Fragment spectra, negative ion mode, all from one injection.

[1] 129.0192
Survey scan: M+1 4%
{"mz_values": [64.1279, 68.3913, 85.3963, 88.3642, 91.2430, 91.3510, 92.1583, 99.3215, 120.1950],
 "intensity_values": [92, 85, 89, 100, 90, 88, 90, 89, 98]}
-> Tentative composition C5H5O4-. This ion alone may not settle the call. Much of the strong signal is not assigned to this ion. RT 1.5 min. Energy setting: 35.

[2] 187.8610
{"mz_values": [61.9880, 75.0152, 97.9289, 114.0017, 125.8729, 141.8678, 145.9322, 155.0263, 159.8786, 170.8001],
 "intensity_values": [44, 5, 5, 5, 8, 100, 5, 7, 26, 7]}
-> Likely inorganic or metal-containing ion. RT 1.4 min. Energy setting: 35.

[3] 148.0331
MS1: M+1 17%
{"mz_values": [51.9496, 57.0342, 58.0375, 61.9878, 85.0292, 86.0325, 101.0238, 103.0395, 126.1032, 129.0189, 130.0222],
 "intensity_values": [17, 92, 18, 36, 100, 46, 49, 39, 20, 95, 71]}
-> Precursor loses H2O to 130.0222. Ion formula C5H7O5-; adduct and structure open. What was isolated is the M+1 isotope of that ion. RT 1.5 min. Energy setting: 35.

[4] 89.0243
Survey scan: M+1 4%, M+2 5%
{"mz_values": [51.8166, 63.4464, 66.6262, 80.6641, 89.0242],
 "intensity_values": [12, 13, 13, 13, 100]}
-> Ion formula C3H5O3-; adduct and structure open. A better scan would help confirm this. RT 1.5 min. Energy setting: 35.

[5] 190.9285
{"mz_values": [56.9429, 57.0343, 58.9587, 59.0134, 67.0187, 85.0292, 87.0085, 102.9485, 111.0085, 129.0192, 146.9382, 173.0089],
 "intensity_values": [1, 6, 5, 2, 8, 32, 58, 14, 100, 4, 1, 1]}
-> Likely inorganic or metal-containing ion. The spectrum may be mixed. RT 1.5 min. Energy setting: 35.

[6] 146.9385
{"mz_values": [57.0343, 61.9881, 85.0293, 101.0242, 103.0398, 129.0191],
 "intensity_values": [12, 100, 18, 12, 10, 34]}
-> No confident formula. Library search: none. The spectrum may be mixed. RT 1.4 min. Energy setting: 35.

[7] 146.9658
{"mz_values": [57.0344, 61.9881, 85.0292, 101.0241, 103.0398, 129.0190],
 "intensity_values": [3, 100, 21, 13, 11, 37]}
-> No confident formula. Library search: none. The spectrum may be mixed. RT 1.4 min. Energy setting: 35.

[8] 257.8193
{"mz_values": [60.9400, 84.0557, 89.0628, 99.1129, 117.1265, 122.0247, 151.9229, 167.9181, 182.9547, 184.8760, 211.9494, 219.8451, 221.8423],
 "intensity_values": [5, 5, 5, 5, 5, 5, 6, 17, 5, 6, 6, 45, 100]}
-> Likely inorganic or metal-containing ion. RT 1.5 min. Energy setting: 35.

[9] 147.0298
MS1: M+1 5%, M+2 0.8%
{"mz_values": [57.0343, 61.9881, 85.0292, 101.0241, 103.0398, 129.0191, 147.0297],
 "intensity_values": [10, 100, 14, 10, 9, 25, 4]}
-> Precursor loses H2O to 129.0191, CH2O2 to 101.0241. Assigned ions: 129.0191 C5H5O4-, 103.0398 C4H7O3-, 101.0241 C4H5O3-, 85.0292 C4H5O2-, 57.0343 C3H5O-. Ion formula C5H7O5-; adduct and structure open. Much of the strong signal is not assigned to this ion. RT 1.4 min. Energy setting: 35.

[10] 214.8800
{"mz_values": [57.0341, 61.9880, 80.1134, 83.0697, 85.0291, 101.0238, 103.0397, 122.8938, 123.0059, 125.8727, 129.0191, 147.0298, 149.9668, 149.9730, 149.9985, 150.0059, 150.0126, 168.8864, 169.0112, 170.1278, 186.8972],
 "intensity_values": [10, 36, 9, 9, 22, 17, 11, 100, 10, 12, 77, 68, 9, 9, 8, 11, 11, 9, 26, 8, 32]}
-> Likely inorganic or metal-containing ion. A better scan would help confirm this. The spectrum may be mixed. RT 1.5 min. Energy setting: 35.

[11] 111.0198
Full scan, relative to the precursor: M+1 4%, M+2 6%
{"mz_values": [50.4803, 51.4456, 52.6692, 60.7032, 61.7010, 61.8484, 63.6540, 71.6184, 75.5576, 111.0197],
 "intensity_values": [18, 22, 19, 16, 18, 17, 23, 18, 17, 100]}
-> Tentative composition C4H3N2O2-. A better scan would help confirm this. Much of the strong signal is not assigned to this ion. RT 1.4 min. Energy setting: 35.

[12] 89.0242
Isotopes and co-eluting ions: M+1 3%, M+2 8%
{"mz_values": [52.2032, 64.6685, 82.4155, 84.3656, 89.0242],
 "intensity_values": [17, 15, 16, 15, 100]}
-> Tentative composition C3H5O3-. A better scan would help confirm this. RT 1.4 min. Energy setting: 35.

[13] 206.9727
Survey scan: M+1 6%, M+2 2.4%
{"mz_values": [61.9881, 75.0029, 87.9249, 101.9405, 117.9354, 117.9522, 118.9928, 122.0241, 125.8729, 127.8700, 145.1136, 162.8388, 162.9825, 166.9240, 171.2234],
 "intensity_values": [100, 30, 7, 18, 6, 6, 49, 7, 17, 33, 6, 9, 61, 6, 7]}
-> Likely inorganic or metal-containing ion. A better scan would help confirm this. RT 1.4 min. Energy setting: 35.

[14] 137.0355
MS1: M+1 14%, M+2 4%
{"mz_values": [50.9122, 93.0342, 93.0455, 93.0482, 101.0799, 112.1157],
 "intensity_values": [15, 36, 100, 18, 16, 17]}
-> Precursor loses CO2 to 93.0455. Ion formula C6H5N2O2-; adduct and structure open. A better scan would help confirm this. RT 1.4 min. Energy setting: 35.

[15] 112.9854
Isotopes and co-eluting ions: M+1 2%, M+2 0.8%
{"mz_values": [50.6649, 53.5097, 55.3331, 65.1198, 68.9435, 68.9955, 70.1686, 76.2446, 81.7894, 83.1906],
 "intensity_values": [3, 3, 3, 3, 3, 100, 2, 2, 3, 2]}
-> Precursor loses CO2 to 68.9955. [M-H]- of C2HF3O2, probably Trifluoroacetic acid, O=C(O)C(F)(F)F. Likely class: Carboxylic acids and derivatives. A better scan would help confirm this. RT 1.5 min. Energy setting: 35.
Candidates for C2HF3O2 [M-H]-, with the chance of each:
Trifluoroacetic acid, O=C(O)C(F)(F)F 0.77
other 0.23

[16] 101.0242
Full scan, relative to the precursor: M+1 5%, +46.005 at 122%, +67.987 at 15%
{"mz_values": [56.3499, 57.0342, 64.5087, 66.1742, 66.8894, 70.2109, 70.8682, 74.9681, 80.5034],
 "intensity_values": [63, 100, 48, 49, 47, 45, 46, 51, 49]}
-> Precursor loses CO2 to 57.0342. Tentative composition C4H5O3-. Much of the strong signal is not assigned to this ion. RT 1.6 min. Energy setting: 35.

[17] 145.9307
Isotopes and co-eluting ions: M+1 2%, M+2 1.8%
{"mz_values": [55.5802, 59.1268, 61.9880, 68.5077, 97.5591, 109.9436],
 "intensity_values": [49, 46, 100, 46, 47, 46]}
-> Likely inorganic or metal-containing ion. A better scan would help confirm this. RT 1.6 min. Energy setting: 35.

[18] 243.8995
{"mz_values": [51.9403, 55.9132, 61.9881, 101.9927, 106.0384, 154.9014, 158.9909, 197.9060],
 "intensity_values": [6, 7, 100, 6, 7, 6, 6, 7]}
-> Likely inorganic or metal-containing ion. A better scan would help confirm this. RT 1.6 min. Energy setting: 35.

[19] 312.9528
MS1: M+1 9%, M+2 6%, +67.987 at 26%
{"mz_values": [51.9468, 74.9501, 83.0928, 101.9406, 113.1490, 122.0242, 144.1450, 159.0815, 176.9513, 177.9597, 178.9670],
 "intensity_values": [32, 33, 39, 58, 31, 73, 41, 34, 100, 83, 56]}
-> Likely inorganic or metal-containing ion. A better scan would help confirm this. RT 1.5 min. Energy setting: 35.

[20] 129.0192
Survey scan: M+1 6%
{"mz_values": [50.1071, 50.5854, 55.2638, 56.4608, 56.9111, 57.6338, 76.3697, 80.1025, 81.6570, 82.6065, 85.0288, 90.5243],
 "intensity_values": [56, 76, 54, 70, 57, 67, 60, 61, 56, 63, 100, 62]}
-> Precursor loses CO2 to 85.0288. Tentative composition C5H5O4-. Much of the strong signal is not assigned to this ion. RT 1.4 min. Energy setting: 35.

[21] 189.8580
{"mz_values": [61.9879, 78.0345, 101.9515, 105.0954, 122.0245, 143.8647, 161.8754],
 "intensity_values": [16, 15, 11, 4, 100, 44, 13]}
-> Likely inorganic or metal-containing ion. A better scan would help confirm this. The spectrum may be mixed. RT 1.4 min. Energy setting: 35.

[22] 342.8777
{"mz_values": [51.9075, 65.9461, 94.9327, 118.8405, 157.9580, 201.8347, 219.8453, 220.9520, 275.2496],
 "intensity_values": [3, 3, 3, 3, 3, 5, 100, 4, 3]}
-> Likely inorganic or metal-containing ion. RT 1.5 min. Energy setting: 35.

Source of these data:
Source: Vibrio cholerae
Instrument: Thermo Fusion Orbitrap
Strain: N16961 background
Material: bacterial cells
Method: rp neg
Sample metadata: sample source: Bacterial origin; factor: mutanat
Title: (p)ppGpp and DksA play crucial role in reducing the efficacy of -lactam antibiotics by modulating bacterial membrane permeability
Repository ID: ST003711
